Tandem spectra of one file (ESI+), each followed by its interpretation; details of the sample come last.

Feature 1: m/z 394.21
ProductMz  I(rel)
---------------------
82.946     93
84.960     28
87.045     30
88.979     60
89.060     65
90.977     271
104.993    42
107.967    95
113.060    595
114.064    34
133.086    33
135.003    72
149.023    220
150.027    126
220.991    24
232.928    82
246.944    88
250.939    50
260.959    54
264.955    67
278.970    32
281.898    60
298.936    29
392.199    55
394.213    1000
Low-mass fragments fit 113.060 C6H9O2+, 89.060 C4H9O2+, 87.045 C4H7O2+. No formula scored well. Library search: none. Eluted at 2.5 min.

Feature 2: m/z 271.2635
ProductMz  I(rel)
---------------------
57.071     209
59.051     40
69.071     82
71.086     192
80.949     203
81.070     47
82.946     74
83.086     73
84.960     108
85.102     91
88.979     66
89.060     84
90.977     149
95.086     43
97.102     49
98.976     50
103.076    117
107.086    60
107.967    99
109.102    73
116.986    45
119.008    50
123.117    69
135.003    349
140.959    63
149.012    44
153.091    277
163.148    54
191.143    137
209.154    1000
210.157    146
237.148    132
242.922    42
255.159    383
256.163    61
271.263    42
Low-mass fragments fit 103.076 C5H11O2+, 89.060 C4H9O2+, 85.102 C6H13+, 83.086 C6H11+, 71.086 C5H11+, 69.071 C5H9+. No formula scored well. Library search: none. Eluted at 2.5 min.

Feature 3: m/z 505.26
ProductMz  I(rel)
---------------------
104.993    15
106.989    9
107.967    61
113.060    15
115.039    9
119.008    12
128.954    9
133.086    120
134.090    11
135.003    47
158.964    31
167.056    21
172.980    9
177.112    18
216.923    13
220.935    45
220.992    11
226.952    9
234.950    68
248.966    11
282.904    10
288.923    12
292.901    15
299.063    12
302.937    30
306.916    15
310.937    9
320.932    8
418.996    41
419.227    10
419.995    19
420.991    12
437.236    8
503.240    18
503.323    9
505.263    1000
Low-mass fragments fit 115.039 C5H7O3+, 113.060 C6H9O2+. No formula scored well. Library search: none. Eluted at 2.5 min.

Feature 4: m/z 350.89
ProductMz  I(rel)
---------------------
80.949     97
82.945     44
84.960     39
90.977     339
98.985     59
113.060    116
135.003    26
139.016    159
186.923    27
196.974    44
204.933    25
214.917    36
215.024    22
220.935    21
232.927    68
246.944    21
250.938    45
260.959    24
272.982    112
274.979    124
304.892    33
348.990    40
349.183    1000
Likely inorganic or metal-containing ion. Eluted at 2.6 min.

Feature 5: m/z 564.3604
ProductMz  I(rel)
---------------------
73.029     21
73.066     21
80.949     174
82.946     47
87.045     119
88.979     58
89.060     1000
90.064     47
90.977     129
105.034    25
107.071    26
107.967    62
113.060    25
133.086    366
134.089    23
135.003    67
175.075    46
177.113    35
Low-mass fragments fit 89.060 C4H9O2+, 87.045 C4H7O2+. Commonly read as 89.060 (polyethylene glycol unit), though other structures fit. No formula scored well. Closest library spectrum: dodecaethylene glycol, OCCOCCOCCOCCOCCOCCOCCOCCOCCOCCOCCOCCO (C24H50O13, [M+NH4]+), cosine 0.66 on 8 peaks; too weak to name it. Eluted at 2.4 min.

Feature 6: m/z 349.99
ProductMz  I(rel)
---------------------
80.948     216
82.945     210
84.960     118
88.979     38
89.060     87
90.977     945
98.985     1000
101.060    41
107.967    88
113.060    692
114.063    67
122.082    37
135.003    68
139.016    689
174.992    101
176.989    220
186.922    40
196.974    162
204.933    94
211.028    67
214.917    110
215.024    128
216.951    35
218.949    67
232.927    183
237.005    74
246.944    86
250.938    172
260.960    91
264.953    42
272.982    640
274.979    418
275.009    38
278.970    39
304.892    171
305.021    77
Low-mass fragments fit 113.060 C6H9O2+, 89.060 C4H9O2+. No formula scored well. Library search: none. Eluted at 2.5 min.

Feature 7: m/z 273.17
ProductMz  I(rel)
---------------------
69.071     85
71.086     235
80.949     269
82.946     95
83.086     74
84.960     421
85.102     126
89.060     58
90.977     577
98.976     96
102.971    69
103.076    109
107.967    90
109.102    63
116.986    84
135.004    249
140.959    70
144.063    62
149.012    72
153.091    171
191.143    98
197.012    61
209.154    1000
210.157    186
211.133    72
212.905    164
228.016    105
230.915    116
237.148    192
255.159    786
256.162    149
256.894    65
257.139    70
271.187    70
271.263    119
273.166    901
Low-mass fragments fit 109.102 C8H13+, 103.076 C5H11O2+, 89.060 C4H9O2+, 85.102 C6H13+, 83.086 C6H11+, 71.086 C5H11+, 69.071 C5H9+. No formula scored well. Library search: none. Eluted at 2.5 min.

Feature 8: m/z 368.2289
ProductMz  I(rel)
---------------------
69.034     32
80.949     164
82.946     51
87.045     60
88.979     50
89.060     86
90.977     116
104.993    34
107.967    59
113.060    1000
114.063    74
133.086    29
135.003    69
Low-mass fragments fit 113.060 C6H9O2+, 89.060 C4H9O2+, 87.045 C4H7O2+. No formula scored well. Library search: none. Eluted at 2.4 min.

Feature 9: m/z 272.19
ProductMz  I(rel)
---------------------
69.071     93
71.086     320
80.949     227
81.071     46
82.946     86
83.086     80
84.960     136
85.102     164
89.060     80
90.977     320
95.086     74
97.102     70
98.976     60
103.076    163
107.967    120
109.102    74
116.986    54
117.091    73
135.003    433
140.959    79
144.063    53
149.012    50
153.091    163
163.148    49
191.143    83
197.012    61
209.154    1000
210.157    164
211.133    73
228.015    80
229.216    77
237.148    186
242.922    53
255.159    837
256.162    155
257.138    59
Low-mass fragments fit 109.102 C8H13+, 97.102 C7H13+, 95.086 C7H11+, 85.102 C6H13+, 83.086 C6H11+, 71.086 C5H11+, 69.071 C5H9+. No formula scored well. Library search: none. Eluted at 2.5 min.

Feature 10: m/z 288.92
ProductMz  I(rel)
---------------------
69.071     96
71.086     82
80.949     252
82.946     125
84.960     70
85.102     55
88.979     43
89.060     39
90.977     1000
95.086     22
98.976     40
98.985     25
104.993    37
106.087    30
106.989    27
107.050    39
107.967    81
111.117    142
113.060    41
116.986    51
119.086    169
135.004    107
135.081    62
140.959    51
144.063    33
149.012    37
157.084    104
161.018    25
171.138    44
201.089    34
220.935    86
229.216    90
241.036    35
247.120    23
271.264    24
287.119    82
Low-mass fragments fit 85.102 C6H13+, 71.086 C5H11+, 69.071 C5H9+. No formula scored well. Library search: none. Eluted at 2.5 min.

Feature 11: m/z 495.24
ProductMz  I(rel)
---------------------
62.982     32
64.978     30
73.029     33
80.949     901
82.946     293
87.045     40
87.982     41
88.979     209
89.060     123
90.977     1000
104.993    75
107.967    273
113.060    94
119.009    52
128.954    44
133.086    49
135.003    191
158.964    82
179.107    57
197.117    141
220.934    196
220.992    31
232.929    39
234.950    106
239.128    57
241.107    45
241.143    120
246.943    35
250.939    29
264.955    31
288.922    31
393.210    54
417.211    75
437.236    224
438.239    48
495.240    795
Low-mass fragments fit 113.060 C6H9O2+, 89.060 C4H9O2+. No formula scored well. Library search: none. Eluted at 2.5 min.

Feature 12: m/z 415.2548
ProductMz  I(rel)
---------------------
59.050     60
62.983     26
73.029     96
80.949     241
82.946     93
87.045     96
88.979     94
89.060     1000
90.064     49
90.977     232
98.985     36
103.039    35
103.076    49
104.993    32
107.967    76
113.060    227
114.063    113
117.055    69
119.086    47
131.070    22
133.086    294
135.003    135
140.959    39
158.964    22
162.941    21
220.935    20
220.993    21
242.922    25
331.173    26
Low-mass fragments fit 117.055 C5H9O3+, 113.060 C6H9O2+, 89.060 C4H9O2+, 87.045 C4H7O2+, 73.029 C3H5O2+, 59.050 C3H7O+. Commonly read as 89.060 (polyethylene glycol unit), though other structures fit. No formula scored well. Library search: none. Eluted at 2.4 min.

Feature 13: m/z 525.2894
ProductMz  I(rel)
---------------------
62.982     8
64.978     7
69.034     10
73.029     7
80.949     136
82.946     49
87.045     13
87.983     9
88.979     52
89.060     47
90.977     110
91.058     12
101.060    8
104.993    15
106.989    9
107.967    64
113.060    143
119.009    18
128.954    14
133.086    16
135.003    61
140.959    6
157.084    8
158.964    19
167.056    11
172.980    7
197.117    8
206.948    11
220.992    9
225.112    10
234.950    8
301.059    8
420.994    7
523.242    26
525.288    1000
Low-mass fragments fit 113.060 C6H9O2+, 101.060 C5H9O2+, 89.060 C4H9O2+, 87.045 C4H7O2+, 69.034 C4H5O+. Commonly read as 89.060 (polyethylene glycol unit), though other structures fit. No formula scored well. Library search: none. Eluted at 2.4 min.

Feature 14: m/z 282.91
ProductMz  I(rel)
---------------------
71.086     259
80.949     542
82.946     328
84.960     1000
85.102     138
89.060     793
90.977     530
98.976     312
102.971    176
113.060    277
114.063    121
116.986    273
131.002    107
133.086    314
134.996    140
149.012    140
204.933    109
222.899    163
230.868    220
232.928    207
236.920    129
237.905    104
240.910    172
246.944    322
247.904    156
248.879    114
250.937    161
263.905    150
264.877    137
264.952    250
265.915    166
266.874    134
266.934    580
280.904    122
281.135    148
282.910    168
Likely inorganic or metal-containing ion. Eluted at 2.6 min.

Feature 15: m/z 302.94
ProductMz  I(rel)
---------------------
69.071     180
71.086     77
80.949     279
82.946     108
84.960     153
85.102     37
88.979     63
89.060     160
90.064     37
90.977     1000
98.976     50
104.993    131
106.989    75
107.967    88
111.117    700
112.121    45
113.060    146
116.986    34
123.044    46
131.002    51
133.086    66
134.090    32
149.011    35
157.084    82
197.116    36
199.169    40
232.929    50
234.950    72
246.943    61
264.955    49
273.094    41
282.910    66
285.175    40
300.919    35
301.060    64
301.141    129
Low-mass fragments fit 89.060 C4H9O2+, 71.086 C5H11+, 69.071 C5H9+. Commonly read as 89.060 (polyethylene glycol unit), though other structures fit. No formula scored well. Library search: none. Eluted at 2.5 min.

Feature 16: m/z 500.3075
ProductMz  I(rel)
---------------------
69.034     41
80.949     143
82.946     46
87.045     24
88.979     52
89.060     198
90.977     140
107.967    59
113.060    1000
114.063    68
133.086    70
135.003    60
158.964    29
Low-mass fragments fit 113.060 C6H9O2+, 89.060 C4H9O2+. Commonly read as 89.060 (polyethylene glycol unit), though other structures fit. No formula scored well. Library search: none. Eluted at 2.4 min.

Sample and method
Organism: Theonella swinhoei
MS platform: Q Exactive
Study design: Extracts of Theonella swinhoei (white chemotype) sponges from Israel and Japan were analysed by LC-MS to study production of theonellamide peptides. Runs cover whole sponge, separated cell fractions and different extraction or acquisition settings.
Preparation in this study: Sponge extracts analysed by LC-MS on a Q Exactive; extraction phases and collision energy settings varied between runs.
Study: Theonella swinhoei (white chemotype)
